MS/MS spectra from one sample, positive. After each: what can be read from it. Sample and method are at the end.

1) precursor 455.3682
**main peaks (10-100%)** 95.0880, 105.0682 [C8H9+], 109.1023 [C8H13+], 119.0845 [C9H11+], 121.1000, 133.1008 [C10H13+], 135.1168 [C10H15+], 147.1153 [C11H15+], 149.0948 [C10H13O+], 149.1337, 161.1314 [C12H17+], 175.1475 [C13H19+], 177.1265 [C12H17O+], 195.1367 [C12H19O2+], 203.1799 [C15H23+], 204.1815, 397.3485 [C28H45O+ (loss of CH2N2O)], 441.3740
Call: Ion formula probably C29H47N2O2+. A better scan would help confirm this. Estimated probability 0.66. RT = 15.5 min

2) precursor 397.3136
**other peaks (0-10%)** 83.0861 [C6H11+], 95.0851 [C7H11+], 107.0856 [C8H11+], 121.1012, 135.1180 [C10H15+], 149.1320, 178.1320, 395.2946
**main peaks (10-100%)** 107.0490 [C7H7O+], 109.1016 [C8H13+], 119.0852 [C9H11+], 133.0994 [C10H13+], 147.1171 [C11H15+], 161.1324 [C12H17+], 177.1276 [C12H17O+], 203.1794 [C15H23+ (loss of C12H18O2)], 204.1834, 397.3125 [C27H41O2+ (precursor)]
Call: Ion formula probably C27H41O2+. This spectrum alone may not be enough to confirm it. Estimated probability 0.53. RT = 15.6 min

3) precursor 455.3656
**other peaks (0-10%)** 93.0739, 173.1338 [C13H17+], 397.3427 [C28H45O+ (loss of CH2N2O)], 423.3755
**main peaks (10-100%)** 95.0845 [C7H11+], 107.0502 [C7H7O+], 119.0867 [C9H11+], 121.1008, 135.1175 [C10H15+], 137.1362, 147.1171 [C11H15+], 149.0949 [C10H13O+], 150.0979, 195.1318, 203.1779 [C15H23+], 243.2298 [C15H31O2+], 299.2742 [C22H35+ (loss of C7H12N2O2)], 441.3732
Call: Ion formula probably C29H47N2O2+. A better scan would help confirm this. Estimated probability 0.67. RT = 15.6 min

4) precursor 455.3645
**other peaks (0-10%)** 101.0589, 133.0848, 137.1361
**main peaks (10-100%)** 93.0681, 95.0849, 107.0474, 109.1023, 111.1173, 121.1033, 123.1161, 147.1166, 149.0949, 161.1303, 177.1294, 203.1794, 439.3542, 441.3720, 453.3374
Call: Low-mass fragments fit 111.1173 C8H15+, 109.1023 C8H13+. RT = 15.7 min

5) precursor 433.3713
**main peaks (10-100%)** 107.0494 [C7H7O+], 149.0965 [C10H13O+], 150.0997
Call: Ion formula probably C28H49O3+. A better scan would help confirm this. Estimated probability 0.71. RT = 15.7 min

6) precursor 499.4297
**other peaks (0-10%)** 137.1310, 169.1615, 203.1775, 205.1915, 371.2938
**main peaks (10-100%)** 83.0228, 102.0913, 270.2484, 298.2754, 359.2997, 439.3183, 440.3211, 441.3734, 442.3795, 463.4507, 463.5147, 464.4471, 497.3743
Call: Mass differences fit HCl to 463.4507. Low-mass fragments fit 83.0228 C3H3N2O+. RT = 15.7 min

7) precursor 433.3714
**other peaks (0-10%)** 147.0439 [C9H7O2+]
**main peaks (10-100%)** 107.0493 [C7H7O+], 149.0964 [C10H13O+], 150.1002, 165.0546 [C9H9O3+]
Call: Ion formula probably C28H49O3+. A better scan would help confirm this. Estimated probability 0.74. RT = 15.7 min

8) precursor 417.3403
**other peaks (0-10%)** 148.0478, 417.3373 [C27H45O3+ (precursor)]
**main peaks (10-100%)** 147.0439 [C9H7O2+], 165.0549 [C9H9O3+], 166.0577
Call: Ion C27H45O3+, likely [M+H]+ of C27H44O3; structure open. A better scan would help confirm this. Estimated probability 0.83. RT = 15.7 min.
Candidates for C27H44O3 [M+H]+, with the chance of each: Octadecyl cis-p-coumarate, CCCCCCCCCCCCCCCCCCOC(=O)C=Cc1ccc(O)cc1 0.37; 3-(4-octadecoxyphenyl)prop-2-enoic acid, CCCCCCCCCCCCCCCCCCOc1ccc(C=CC(=O)O)cc1 0.13; something else 0.50

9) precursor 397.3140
**other peaks (0-10%)** 93.0704 [C7H9+], 119.0866 [C9H11+], 149.1334, 178.1292
**main peaks (10-100%)** 95.0853 [C7H11+], 107.0497 [C7H7O+], 107.0857 [C8H11+], 109.1016 [C8H13+], 121.1008, 133.1019 [C10H13+], 135.1186, 147.1161 [C11H15+], 161.1317 [C12H17+], 177.1282 [C12H17O+], 203.1797 [C15H23+ (loss of C12H18O2)], 204.1808, 338.3461, 397.3143
Call: Ion formula probably C27H41O2+. A better scan would help confirm this. Estimated probability 0.64. RT = 15.7 min

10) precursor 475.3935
**other peaks (0-10%)** 107.0514, 149.0931 [C5H13N2O3+], 166.0609, 418.3371, 473.2624
**main peaks (10-100%)** 147.0433 [C9H7O2+], 165.0551 [C9H9O3+], 417.3344 [C27H45O3+ (loss of C2H6N2)]
Call: Ion formula probably C29H51N2O3+. This ion alone may not settle the call. Estimated probability 0.64. RT = 15.8 min

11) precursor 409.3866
**other peaks (0-10%)** 177.1629 [C13H21+], 219.2057
**main peaks (10-100%)** 95.0837 [C7H11+], 107.0851 [C8H11+], 109.1020 [C8H13+], 111.1172 [C8H15+], 121.1010, 123.1161 [C9H15+], 135.1192, 149.1322, 163.1470 [C12H19+], 189.1642 [C14H21+], 203.1801 [C15H23+], 217.1936 [C16H25+ (loss of C14H24)], 257.2249 [C19H29+ (loss of C11H20)], 259.2406 [C19H31+ (loss of C11H18)], 285.2640, 409.3828 [C30H49+ (precursor)]
Call: Composition C30H49+; not identified further. A better scan would help confirm this. Estimated probability 0.91. RT = 15.8 min

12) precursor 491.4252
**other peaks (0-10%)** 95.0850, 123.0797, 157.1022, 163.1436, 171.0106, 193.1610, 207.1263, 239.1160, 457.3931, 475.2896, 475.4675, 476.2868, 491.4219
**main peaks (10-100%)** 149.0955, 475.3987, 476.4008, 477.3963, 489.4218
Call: Formula candidates: C30H55N2O3+ 0.13. RT = 15.9 min

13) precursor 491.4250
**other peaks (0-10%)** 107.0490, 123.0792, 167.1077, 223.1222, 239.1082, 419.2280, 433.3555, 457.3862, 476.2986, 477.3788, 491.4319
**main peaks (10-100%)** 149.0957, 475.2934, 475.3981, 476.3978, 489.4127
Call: Formula candidates: C35H55O+ 0.59. Under C35H55O+: main product ions: 475.3981 C34H51O+, 457.3862 C34H49+, 149.0957 C10H13O+, 123.0792 C8H11O+, 107.0490 C7H7O+. RT = 15.9 min

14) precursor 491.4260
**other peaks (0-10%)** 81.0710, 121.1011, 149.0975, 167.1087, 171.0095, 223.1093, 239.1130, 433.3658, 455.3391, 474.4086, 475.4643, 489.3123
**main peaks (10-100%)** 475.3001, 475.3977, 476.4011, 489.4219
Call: Formula candidates: C35H55O+ 0.52. Under C35H55O+: assigned ions: 475.3977 C34H51O+, 223.1093 C16H15O+, 149.0975 C10H13O+, 81.0710 C6H9+. RT = 15.9 min

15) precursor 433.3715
**other peaks (0-10%)** 81.0323 [C5H5O+], 107.0499 [C7H7O+], 119.0839 [C9H11+], 124.0826, 141.0896 [C8H13O2+], 293.2793, 415.2139
**main peaks (10-100%)** 95.0851 [C7H11+], 123.0806 [C8H11O+], 149.0977 [C10H13O+], 433.3660 [C28H49O3+ (precursor)]
Call: Ion formula probably C28H49O3+. A better scan would help confirm this. Estimated probability 0.81. RT = 15.9 min

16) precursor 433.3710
**other peaks (0-10%)** 107.0498 [C7H7O+], 124.0844, 141.0910 [C8H13O2+], 281.1375, 415.2148
**main peaks (10-100%)** 95.0867 [C7H11+], 119.0842 [C9H11+], 123.0805 [C8H11O+], 149.0970 [C10H13O+], 433.3656 [C28H49O3+ (precursor)]
Call: Ion formula probably C28H49O3+. A better scan would help confirm this. Estimated probability 0.86. RT = 16.0 min

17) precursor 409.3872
**main peaks (10-100%)** 95.0850 [C7H11+], 97.0652, 109.0659, 109.1004 [C8H13+], 121.1018, 123.1172 [C9H15+], 135.1164 [C10H15+], 137.1321 [C10H17+], 149.1334, 163.1480 [C12H19+], 189.1629 [C14H21+], 191.1782 [C14H23+], 203.1792 [C15H23+], 205.1973, 217.1960 [C16H25+ (loss of C14H24)], 219.2121 [C16H27+ (loss of C14H22)], 271.2416 [C20H31+ (loss of C10H18)], 409.3817 [C30H49+ (precursor)]
Call: Ion formula probably C30H49+. A better scan would help confirm this. Estimated probability 0.71. RT = 16.0 min

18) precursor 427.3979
**main peaks (10-100%)** 95.0859 [C7H11+], 109.1015 [C8H13+], 123.1158 [C9H15+], 135.1167 [C10H15+], 149.1321, 163.1477 [C12H19+], 177.1624 [C13H21+], 179.1436 [C12H19O+], 189.1643 [C14H21+], 191.1791 [C14H23+], 203.1792 [C15H23+], 205.1953 [C15H25+], 207.1738 [C14H23O+], 217.1939 [C16H25+], 219.2097 [C16H27+], 409.3810 [C30H49+ (loss of H2O)], 410.3839, 427.3919
Call: Ion formula probably C30H51O+. A better scan would help confirm this. Estimated probability 0.85. RT = 16.0 min.
Candidates for C30H50O [M+H]+, with the chance of each: Shionone, CC(C)=CCCC1(C)CCC2(C)C3CCC4(C)C(C)C(=O)CCC4C3(C)CCC2(C)C1 0.12; Friedelin, CC1C(=O)CCC2C1(C)CCC1C2(C)CCC2(C)C3CC(C)(C)CCC3(C)CCC12C 0.09; CC1CC2C(C)(CCC3(C)C4CC(C)(C)CCC4(C)CCC23C)C2CCC(=O)C(C)C12 0.04; lanosterol, CC(C)=CCCC(C)C1CCC2(C)C3=C(CCC12C)C1(C)CCC(O)C(C)(C)C1CC3 0.03; something else 0.72

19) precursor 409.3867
**other peaks (0-10%)** 135.1172 [C10H15+]
**main peaks (10-100%)** 95.0861 [C7H11+], 97.0652, 109.0654, 109.1006 [C8H13+], 123.1157 [C9H15+], 137.1325 [C10H17+], 149.1325, 163.1463 [C12H19+], 189.1625 [C14H21+], 191.1795 [C14H23+], 203.1791 [C15H23+], 205.1948 [C15H25+], 217.1936 [C16H25+ (loss of C14H24)], 219.2129, 257.2280 [C19H29+ (loss of C11H20)], 271.2426 [C20H31+ (loss of C10H18)], 409.3821 [C30H49+ (precursor)]
Call: Ion formula probably C30H49+. A better scan would help confirm this. Estimated probability 0.81. RT = 16.0 min

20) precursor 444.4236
**other peaks (0-10%)** 85.1019 [C6H13+], 149.0236, 220.2130
**main peaks (10-100%)** 95.0865 [C7H11+], 109.1011 [C8H13+], 123.1168 [C9H15+], 149.1323, 163.1480 [C12H19+], 191.1801 [C14H23+], 205.1942 [C15H25+], 207.1744 [C14H23O+], 217.1944 [C16H25+], 219.2114 [C16H27+], 409.3822 [C30H49+ (loss of H2O + NH3)], 410.3869, 427.3928 [C30H51O+ (loss of NH3)], 428.3965, 444.4200 [C30H54NO+ (precursor)]
Call: Composition C30H54NO+; not identified further. A better scan would help confirm this. Estimated probability 0.98. RT = 16.0 min.
Candidates for C30H50O [M+NH4]+, with the chance of each: beta-amyrin, CC1(C)CCC2(C)CCC3(C)C(=CCC4C5(C)CCC(O)C(C)(C)C5CCC43C)C2C1 0.20; CC(C)C1=C2CCC3(C)C(CCC4C5(C)CCC(O)C(C)(C)C5CCC43C)C2(C)CC1 0.04; something else 0.76

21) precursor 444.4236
**other peaks (0-10%)** 95.0861 [C7H11+], 123.1166 [C9H15+], 135.1174 [C10H15+], 203.1796 [C15H23+], 205.1954 [C15H25+], 220.2143
**main peaks (10-100%)** 109.1011 [C8H13+], 149.1326, 163.1475 [C12H19+], 191.1796 [C14H23+], 207.1737 [C14H23O+], 217.1958 [C16H25+], 219.2106 [C16H27+], 409.3824 [C30H49+ (loss of H2O + NH3)], 410.3843, 427.3936 [C30H51O+ (loss of NH3)], 428.3963, 444.4195 [C30H54NO+ (precursor)]
Call: Ion C30H54NO+, likely [M+NH4]+ of C30H50O; structure open. Estimated probability 0.74. RT = 16.0 min.
Candidates for C30H50O [M+NH4]+, with the chance of each: beta-amyrin, CC1(C)CCC2(C)CCC3(C)C(=CCC4C5(C)CCC(O)C(C)(C)C5CCC43C)C2C1 0.22; CC(C)C1=C2CCC3(C)C(CCC4C5(C)CCC(O)C(C)(C)C5CCC43C)C2(C)CC1 0.04; something else 0.74

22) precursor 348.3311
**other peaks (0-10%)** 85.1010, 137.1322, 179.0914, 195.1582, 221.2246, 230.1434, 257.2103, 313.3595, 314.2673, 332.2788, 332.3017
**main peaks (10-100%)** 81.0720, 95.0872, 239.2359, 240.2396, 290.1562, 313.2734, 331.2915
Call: Low-mass fragments fit 95.0872 C7H11+, 85.1010 C6H13+. RT = 16.1 min

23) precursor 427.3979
**main peaks (10-100%)** 95.0856 [C7H11+], 109.1012 [C8H13+], 123.1171 [C9H15+], 135.1166 [C10H15+], 137.1326 [C10H17+], 149.1325, 163.1484 [C12H19+], 179.1435 [C12H19O+], 189.1635 [C14H21+], 191.1797 [C14H23+], 203.1796 [C15H23+], 205.1953 [C15H25+], 207.1749 [C14H23O+], 217.1952 [C16H25+], 219.2103 [C16H27+], 409.3818 [C30H49+ (loss of H2O)], 410.3861, 427.3929 [C30H51O+ (precursor)]
Call: Ion formula probably C30H51O+. A better scan would help confirm this. Estimated probability 0.74. RT = 16.1 min

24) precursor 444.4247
**other peaks (0-10%)** 95.0860 [C7H11+], 123.1167 [C9H15+], 203.1791 [C15H23+]
**main peaks (10-100%)** 109.1010 [C8H13+], 149.1323, 163.1482 [C12H19+], 177.0547, 191.1795 [C14H23+], 195.0653, 205.1952 [C15H25+], 207.1740 [C14H23O+], 217.1948 [C16H25+], 219.2101 [C16H27+], 409.3824 [C30H49+ (loss of H2O + NH3)], 410.3853, 427.3930 [C30H51O+ (loss of NH3)], 428.3962, 444.4190 [C30H54NO+ (precursor)]
Call: Ion C30H54NO+, likely [M+NH4]+ of C30H50O; structure open. Estimated probability 0.74. RT = 16.1 min.
Candidates for C30H50O [M+NH4]+, with the chance of each: beta-amyrin, CC1(C)CCC2(C)CCC3(C)C(=CCC4C5(C)CCC(O)C(C)(C)C5CCC43C)C2C1 0.22; CC(C)C1=C2CCC3(C)C(CCC4C5(C)CCC(O)C(C)(C)C5CCC43C)C2(C)CC1 0.04; something else 0.74

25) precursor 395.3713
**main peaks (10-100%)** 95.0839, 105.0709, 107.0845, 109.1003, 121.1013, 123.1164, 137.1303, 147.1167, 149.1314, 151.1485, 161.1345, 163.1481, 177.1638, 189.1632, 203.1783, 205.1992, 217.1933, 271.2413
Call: Low-mass fragments fit 151.1485 C11H19+. Formula candidates: C29H47+ 0.17. RT = 16.1 min

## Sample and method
Source given for the study: eudicotyledons
MS platform: Maxis II q-TOF
Preparation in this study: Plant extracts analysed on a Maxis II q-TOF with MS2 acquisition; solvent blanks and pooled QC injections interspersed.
This injection: material: stem
Project: Various plant parts
